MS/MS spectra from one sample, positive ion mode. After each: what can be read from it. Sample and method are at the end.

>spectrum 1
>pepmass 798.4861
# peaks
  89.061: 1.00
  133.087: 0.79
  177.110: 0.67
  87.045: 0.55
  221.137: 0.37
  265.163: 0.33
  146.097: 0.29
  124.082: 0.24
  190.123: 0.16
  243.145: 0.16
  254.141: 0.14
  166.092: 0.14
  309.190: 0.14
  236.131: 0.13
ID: By mass alone: 146.097 C10H12N+, 89.061 C4H9O2+, 87.045 C4H7O2+. Formula: undetermined. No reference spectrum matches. Elutes at 4.3 min.

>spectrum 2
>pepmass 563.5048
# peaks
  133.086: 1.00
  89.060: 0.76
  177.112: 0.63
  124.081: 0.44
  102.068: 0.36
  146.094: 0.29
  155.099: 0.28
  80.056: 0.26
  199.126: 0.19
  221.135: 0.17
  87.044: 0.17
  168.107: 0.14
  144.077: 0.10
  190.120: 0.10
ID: By mass alone: 89.060 C4H9O2+, 87.044 C4H7O2+. Formula: undetermined. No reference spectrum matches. Elutes at 4.3 min.

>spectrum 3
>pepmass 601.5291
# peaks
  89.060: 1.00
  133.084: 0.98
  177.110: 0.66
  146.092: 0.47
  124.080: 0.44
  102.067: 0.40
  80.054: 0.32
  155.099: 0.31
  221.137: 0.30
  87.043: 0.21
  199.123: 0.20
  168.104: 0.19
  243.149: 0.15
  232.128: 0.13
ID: By mass alone: 146.092 C5H12N3O2+, 89.060 C4H9O2+, 87.043 C4H7O2+. Formula: undetermined. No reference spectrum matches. Elutes at 4.4 min.

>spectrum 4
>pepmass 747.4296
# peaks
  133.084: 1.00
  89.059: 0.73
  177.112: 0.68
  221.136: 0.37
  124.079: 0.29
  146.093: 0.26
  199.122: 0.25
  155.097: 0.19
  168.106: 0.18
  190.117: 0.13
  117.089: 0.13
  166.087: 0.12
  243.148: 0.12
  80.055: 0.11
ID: By mass alone: 89.059 C4H9O2+. Formula: undetermined. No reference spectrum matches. Elutes at 4.4 min.

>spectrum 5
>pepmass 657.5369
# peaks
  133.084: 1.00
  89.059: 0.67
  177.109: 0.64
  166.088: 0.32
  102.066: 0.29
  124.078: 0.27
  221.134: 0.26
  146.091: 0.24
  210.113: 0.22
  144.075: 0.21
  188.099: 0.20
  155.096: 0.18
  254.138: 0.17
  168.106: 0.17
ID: By mass alone: 146.091 C5H12N3O2+, 89.059 C4H9O2+. Formula: undetermined. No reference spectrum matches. Elutes at 4.4 min.

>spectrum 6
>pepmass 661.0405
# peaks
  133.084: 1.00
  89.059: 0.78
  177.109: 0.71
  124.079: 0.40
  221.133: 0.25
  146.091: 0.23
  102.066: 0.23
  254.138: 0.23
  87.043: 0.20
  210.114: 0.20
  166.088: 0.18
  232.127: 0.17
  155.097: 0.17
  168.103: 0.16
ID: By mass alone: 168.103 C9H14NO2+, 89.059 C4H9O2+, 87.043 C4H7O2+. Formula: undetermined. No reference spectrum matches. Elutes at 4.4 min.

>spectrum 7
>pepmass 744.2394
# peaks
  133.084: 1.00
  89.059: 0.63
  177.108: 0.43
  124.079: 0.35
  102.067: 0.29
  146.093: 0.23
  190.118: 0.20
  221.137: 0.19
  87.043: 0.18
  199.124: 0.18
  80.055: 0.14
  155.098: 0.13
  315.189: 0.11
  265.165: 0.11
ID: By mass alone: 89.059 C4H9O2+, 87.043 C4H7O2+. Formula: undetermined. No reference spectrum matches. Elutes at 4.4 min.

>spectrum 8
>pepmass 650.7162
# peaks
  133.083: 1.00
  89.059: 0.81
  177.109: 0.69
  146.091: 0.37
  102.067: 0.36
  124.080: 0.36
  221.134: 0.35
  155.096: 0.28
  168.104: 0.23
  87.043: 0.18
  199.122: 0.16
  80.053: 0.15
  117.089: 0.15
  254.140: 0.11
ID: By mass alone: 146.091 C5H12N3O2+, 89.059 C4H9O2+, 87.043 C4H7O2+. Formula: undetermined. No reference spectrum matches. Elutes at 4.4 min.

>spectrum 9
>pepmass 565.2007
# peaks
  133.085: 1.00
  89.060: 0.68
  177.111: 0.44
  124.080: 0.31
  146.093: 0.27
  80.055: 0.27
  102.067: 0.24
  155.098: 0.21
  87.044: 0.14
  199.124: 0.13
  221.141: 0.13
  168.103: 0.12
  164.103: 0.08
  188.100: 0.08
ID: By mass alone: 168.103 C9H14NO2+, 89.060 C4H9O2+, 87.044 C4H7O2+. Formula: undetermined. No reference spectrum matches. Elutes at 4.4 min.

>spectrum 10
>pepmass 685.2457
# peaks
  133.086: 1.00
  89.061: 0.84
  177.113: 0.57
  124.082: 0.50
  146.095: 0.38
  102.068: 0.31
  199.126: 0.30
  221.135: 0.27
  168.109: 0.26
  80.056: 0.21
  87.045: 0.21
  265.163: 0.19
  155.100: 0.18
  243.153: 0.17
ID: By mass alone: 89.061 C4H9O2+, 87.045 C4H7O2+. Formula: undetermined. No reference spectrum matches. Elutes at 4.4 min.

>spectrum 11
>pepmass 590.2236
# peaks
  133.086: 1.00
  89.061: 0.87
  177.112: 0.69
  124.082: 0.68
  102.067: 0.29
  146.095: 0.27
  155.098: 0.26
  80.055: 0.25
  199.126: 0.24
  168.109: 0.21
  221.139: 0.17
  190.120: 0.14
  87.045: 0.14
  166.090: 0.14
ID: By mass alone: 89.061 C4H9O2+, 87.045 C4H7O2+. Formula: undetermined. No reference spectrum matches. Elutes at 4.4 min.

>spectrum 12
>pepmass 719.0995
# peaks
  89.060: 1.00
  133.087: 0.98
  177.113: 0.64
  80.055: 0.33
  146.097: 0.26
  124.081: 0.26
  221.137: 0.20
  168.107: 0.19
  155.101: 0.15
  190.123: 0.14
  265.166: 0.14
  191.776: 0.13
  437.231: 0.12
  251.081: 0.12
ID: By mass alone: 146.097 C10H12N+, 89.060 C4H9O2+. Formula: undetermined. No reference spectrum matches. Elutes at 4.4 min.

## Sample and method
Organism or sample type: Homo sapiens
MS platform: impact
Time: day 24
Extract: ethanol-water (9:1)
Material: feces
Method: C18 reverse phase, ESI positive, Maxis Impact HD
Clinical group: healthy
Study: Malawi Legume Study
Tags: Stool, metabolomics
